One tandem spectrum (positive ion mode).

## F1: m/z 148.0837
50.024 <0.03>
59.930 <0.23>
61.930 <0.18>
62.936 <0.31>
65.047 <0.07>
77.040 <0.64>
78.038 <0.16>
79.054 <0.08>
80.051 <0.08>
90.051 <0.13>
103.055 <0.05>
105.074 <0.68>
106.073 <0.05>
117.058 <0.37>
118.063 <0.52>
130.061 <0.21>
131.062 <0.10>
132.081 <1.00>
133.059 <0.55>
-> By mass alone: 80.051 C5H6N+. No confident formula. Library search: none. Eluted at 38.9 min.

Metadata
Source given for the study: vinegar
Instrument: Agilent 5977B,  TripleTOF5600
Material: commercial vinegar
Study: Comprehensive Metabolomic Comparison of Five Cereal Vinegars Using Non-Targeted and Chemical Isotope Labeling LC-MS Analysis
Tags: GC-MS, LC-MS
